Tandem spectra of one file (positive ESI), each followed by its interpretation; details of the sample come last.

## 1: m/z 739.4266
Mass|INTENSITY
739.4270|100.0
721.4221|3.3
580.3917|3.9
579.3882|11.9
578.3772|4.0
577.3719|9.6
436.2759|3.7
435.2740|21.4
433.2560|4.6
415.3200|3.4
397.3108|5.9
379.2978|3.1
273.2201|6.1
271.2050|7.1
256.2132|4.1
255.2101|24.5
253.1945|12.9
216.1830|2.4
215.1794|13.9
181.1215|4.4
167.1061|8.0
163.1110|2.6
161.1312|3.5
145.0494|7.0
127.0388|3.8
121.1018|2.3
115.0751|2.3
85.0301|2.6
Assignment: Ion formula probably C39H63O13+. Observed at 4.7 min.
Possible structures for C39H62O13 [M+H]+ (probability): Melongoside F, CC1CCC2(OC1)OC1CC3C4CC=C5CC(OC6OC(CO)C(O)C(O)C6OC6OC(CO)C(O)C(O)C6O)CCC5(C)C4CCC3(C)C1C2C, p=0.06 | CC1=C(CCC(C)COC2OC(CO)C(O)C(O)C2O)OC2CC3C4CC=C5CC(OC6OC(CO)C(O)C(O)C6O)CCC5(C)C4CCC3(C)C12, p=0.04 | not listed, p=0.90

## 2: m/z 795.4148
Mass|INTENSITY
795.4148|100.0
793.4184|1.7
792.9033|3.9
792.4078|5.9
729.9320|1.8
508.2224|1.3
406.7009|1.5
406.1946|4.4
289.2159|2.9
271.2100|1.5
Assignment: Ion formula probably C41H63O15+. This scan alone may not settle the call. Observed at 5.4 min.

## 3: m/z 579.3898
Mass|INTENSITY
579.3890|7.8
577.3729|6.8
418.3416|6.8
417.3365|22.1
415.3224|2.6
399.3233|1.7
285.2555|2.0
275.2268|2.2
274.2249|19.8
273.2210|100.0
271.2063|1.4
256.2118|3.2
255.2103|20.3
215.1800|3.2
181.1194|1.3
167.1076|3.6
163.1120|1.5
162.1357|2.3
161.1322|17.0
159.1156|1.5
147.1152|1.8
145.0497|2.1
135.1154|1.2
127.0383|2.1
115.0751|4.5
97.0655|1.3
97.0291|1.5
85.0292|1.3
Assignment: Likely Timosaponin a1, CC1CCC2(OC1)OC1CC3C4CCC5CC(OC6OC(CO)C(O)C(O)C6O)CCC5(C)C4CCC3(C)C1C2C or a close isomer (C33H54O8, [M+H]+). Observed at 4.6 min.
Possible structures (probability): Timosaponin a1, CC1CCC2(OC1)OC1CC3C4CCC5CC(OC6OC(CO)C(O)C(O)C6O)CCC5(C)C4CCC3(C)C1C2C as [M+H]+, p=0.10 | Asparagoside B, CC(CCC1(O)OC2CC3C4CCC5CC(O)CCC5(C)C4CCC3(C)C2C1C)COC1OC(CO)C(O)C(O)C1O as [M+H-H2O]+, p=0.07 | not listed, p=0.83

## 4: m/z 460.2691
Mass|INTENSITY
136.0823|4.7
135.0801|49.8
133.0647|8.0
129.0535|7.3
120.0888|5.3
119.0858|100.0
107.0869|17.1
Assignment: Small ions: 135.0801 C9H11O+, 119.0858 C9H11+. Observed at 6.3 min.

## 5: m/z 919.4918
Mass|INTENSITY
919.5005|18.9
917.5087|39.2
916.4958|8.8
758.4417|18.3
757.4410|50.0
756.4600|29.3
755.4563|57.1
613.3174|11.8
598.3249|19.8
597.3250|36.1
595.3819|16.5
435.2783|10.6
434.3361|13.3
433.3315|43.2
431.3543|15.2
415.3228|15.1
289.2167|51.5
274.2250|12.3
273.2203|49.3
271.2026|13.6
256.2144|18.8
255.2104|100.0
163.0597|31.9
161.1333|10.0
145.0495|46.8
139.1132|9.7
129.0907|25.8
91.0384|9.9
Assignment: Likely formula C45H74O19 ([M+H]+, ion C45H75O19+). Observed at 4.9 min.

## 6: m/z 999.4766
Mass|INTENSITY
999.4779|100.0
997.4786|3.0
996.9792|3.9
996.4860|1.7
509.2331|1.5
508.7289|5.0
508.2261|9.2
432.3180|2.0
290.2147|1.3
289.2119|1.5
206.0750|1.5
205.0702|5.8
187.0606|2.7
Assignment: Composition C47H76NaO21+; not identified further. This ion alone may not settle the call. Observed at 5.4 min.

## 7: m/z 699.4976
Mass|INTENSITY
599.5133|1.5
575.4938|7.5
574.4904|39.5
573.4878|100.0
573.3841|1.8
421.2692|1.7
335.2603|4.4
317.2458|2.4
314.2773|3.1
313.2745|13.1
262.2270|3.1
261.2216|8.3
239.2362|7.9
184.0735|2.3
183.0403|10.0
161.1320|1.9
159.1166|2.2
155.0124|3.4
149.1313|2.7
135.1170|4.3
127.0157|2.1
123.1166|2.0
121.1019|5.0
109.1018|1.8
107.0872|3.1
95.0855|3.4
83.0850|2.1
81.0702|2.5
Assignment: [M+H]+ of C39H71O8P; a weak lead is CCC=CCC=CCC=CCCCCCCCC(=O)OC(COC(=O)CCCCCCCCCCCCCCC)COP(=O)(O)OCC or something close to it. Class: Glycerophospholipids. Observed at 7.5 min.
Possible structures for C39H71O8P [M+H]+ (probability): CCC=CCC=CCC=CCCCCCCCC(=O)OC(COC(=O)CCCCCCCCCCCCCCC)COP(=O)(O)OCC, p=0.68 | CCC=CCC=CCC=CCCCCCCCC(=O)OCC(COP(=O)(O)OCC)OC(=O)CCCCCCCCCCCCCCC (in silico), p=0.04 | not listed, p=0.28

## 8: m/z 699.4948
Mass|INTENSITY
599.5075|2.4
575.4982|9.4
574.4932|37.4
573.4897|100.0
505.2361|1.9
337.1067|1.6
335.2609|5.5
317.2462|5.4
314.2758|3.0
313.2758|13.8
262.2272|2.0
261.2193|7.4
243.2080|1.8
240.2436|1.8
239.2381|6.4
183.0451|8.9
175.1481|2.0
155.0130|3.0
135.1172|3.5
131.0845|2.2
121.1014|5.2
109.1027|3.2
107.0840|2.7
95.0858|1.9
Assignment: Composition C39H72O8P+; not identified further. Observed at 7.1 min.

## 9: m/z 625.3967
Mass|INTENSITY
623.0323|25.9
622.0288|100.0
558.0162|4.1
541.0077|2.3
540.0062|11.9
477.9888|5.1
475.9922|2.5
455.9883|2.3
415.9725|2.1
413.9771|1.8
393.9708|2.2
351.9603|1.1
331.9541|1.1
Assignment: Ion formula probably C34H57O10+. The call may need more than this one scan. Much of the strong signal is not assigned to this ion. Observed at 6.2 min.

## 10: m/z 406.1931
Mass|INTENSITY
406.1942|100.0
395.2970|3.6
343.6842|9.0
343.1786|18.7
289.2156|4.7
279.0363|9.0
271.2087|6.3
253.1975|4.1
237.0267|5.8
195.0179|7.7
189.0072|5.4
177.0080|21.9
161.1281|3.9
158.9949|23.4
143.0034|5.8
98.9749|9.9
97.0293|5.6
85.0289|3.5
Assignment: Small ions: 161.1281 C7H17N2O2+, 85.0289 C4H5O2+. Observed at 5.4 min.

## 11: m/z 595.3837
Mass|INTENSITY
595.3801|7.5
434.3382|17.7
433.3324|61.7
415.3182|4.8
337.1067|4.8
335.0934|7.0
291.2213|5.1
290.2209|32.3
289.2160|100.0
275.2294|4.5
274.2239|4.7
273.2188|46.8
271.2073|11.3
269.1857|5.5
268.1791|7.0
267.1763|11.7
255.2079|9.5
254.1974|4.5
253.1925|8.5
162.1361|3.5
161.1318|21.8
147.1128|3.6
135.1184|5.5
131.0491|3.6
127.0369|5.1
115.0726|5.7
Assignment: Likely formula C33H54O9 ([M+H]+, ion C33H55O9+). Class: Steroids and steroid derivatives. This scan alone may not settle the call. Observed at 4.8 min.

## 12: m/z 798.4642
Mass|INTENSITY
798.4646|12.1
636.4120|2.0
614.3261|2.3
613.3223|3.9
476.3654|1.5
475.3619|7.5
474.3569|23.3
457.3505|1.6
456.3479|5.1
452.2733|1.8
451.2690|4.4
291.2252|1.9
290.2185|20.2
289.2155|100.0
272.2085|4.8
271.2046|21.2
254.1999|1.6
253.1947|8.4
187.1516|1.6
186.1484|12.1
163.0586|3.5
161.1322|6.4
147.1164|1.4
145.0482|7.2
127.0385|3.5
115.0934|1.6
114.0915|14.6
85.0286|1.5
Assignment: Likely formula C41H67NO14 ([M+H]+, ion C41H68NO14+). Observed at 4.6 min.

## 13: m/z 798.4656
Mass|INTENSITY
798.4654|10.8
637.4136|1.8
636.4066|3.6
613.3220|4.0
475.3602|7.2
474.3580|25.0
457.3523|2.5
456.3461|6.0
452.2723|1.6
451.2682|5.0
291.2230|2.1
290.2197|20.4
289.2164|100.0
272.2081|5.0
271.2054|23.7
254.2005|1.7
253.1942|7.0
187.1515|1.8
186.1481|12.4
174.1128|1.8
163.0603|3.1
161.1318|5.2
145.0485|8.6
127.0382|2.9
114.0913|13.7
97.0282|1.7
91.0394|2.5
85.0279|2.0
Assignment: Likely formula C41H67NO14 ([M+H]+, ion C41H68NO14+). Observed at 5.3 min.

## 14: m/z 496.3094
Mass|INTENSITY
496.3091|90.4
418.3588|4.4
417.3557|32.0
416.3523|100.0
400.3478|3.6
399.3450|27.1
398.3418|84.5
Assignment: Ion formula probably C27H46NO5S+. Observed at 4.6 min.
Possible structures for C27H45NO5S [M+H]+ (probability): CC(C)CCCC(C)C1CCC2C3CC(=NO)C4=CC(OS(=O)(=O)O)CCC4(C)C3CCC12C, p=0.10 | CC1CCC2C(C)C3CCC4C(CC5C4CC(O)C4CC(OS(=O)(=O)O)CCC45C)C3CN2C1 (in silico), p=0.05 | not listed, p=0.85

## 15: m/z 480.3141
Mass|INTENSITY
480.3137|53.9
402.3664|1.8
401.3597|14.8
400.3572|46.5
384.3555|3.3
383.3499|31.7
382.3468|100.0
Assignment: Likely formula C27H45NO4S ([M+H]+, ion C27H46NO4S+). Observed at 5.0 min.

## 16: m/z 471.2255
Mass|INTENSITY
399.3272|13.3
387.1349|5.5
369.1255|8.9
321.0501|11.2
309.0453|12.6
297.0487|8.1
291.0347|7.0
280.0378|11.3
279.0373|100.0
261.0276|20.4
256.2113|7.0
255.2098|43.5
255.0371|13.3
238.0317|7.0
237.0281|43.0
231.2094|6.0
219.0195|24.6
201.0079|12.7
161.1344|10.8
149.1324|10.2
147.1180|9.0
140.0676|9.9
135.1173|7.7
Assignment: Small ions: 149.1324 C11H17+, 135.1173 C10H15+. Observed at 5.2 min.

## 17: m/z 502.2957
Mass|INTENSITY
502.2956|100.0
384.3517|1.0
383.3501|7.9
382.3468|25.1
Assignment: Ion formula probably C27H45NNaO4S+. This ion alone may not settle the call. Observed at 5.0 min.

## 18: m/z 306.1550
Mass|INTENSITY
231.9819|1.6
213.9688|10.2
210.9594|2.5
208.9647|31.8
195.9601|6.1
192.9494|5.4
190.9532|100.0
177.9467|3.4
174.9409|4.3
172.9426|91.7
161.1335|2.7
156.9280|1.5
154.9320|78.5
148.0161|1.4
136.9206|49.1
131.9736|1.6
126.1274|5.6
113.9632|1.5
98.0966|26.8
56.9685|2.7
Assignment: Small ions: 126.1274 C8H16N+, 98.0966 C6H12N+. Observed at 4.6 min.

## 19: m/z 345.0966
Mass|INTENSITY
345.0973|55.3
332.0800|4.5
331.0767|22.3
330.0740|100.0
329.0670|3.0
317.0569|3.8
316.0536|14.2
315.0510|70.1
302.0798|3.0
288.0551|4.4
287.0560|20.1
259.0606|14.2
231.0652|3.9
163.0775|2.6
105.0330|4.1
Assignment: Likely Pachypodol, COc1cc(O)c2c(=O)c(OC)c(-c3ccc(O)c(OC)c3)oc2c1 or a close isomer (C18H16O7, [M+H]+). Observed at 6.1 min.

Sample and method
Source given for the study: food metagenome
Mass spectrometer: maXis
Preparation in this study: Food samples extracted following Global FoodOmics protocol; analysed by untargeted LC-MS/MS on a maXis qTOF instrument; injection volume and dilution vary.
Material: ground cherry
Method: dilution 1x
Data set: GFOP - subsets - Qemistree
